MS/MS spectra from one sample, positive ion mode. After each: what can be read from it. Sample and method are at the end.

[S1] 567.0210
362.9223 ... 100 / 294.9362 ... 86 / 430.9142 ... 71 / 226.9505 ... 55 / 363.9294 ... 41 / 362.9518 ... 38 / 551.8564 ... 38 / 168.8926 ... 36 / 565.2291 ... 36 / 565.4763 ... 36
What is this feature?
Reads as inorganic or metal-containing ion. (p = 0.65). RT 8.9 min.

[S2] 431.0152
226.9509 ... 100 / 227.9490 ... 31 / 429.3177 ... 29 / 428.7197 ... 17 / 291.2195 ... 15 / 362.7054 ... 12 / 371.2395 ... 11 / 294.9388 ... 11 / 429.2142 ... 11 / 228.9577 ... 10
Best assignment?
Reads as inorganic or metal-containing ion. (p = 0.65). RT 9.0 min.

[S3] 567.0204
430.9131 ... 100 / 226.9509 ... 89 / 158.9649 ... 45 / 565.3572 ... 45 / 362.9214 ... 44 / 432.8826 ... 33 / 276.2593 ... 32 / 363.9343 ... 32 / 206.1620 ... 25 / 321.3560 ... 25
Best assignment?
Reads as inorganic or metal-containing ion. (p = 0.65). RT 9.0 min.

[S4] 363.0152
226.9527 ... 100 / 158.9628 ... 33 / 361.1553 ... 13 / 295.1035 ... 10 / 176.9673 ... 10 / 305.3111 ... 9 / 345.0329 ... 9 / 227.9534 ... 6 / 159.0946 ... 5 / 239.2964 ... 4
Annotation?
Reads as inorganic or metal-containing ion. (p = 0.80). RT 9.2 min.

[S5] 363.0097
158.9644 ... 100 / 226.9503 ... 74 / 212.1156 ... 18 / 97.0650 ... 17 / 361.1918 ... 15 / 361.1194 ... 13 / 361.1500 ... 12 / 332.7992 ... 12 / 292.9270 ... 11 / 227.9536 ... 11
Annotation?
Reads as inorganic or metal-containing ion. (p = 0.65). RT 9.2 min.

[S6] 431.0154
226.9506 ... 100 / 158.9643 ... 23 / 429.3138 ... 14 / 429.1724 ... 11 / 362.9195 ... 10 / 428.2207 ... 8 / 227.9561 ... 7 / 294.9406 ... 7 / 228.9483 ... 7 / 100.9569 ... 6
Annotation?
Reads as inorganic or metal-containing ion. (p = 0.65). RT 9.6 min.

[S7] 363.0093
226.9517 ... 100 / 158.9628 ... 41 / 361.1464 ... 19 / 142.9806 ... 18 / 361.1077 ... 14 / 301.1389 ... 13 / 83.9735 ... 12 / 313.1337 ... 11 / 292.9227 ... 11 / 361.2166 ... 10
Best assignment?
Reads as inorganic or metal-containing ion. (p = 0.80). RT 9.6 min.

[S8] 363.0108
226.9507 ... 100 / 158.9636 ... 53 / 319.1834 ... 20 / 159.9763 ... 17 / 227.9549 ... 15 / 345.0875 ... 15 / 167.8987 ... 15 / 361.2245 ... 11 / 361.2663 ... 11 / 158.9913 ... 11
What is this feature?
Reads as inorganic or metal-containing ion. (p = 0.65). RT 9.8 min.

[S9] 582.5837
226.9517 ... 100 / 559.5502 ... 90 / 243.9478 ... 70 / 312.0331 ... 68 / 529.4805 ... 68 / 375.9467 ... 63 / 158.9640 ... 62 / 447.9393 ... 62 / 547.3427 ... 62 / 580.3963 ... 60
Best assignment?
Reads as inorganic or metal-containing ion. (p = 0.65). RT 9.9 min.

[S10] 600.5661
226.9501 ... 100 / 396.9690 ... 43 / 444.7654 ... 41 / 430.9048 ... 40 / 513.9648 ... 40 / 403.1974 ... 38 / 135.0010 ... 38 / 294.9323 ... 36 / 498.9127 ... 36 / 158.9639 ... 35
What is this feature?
Reads as inorganic or metal-containing ion. (p = 0.65). RT 9.9 min.

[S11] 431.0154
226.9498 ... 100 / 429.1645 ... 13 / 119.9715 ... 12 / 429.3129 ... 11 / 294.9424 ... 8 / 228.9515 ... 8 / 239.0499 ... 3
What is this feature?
Reads as inorganic or metal-containing ion. (p = 0.80). RT 10.0 min.

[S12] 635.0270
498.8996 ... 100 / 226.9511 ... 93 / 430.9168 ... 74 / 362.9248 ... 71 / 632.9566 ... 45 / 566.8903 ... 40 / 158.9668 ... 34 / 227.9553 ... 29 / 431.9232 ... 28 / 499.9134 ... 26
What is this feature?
Reads as inorganic or metal-containing ion. (p = 0.65). RT 10.1 min.

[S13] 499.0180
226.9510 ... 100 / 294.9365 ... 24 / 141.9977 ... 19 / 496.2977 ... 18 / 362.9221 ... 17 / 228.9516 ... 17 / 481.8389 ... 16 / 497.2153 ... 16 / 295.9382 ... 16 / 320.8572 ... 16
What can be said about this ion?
Reads as inorganic or metal-containing ion. This scan alone may not settle the call. (p = 0.76). RT 10.1 min.

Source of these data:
Species named by the depositors: Homo sapiens
Mass spectrometer: maXis
Preparation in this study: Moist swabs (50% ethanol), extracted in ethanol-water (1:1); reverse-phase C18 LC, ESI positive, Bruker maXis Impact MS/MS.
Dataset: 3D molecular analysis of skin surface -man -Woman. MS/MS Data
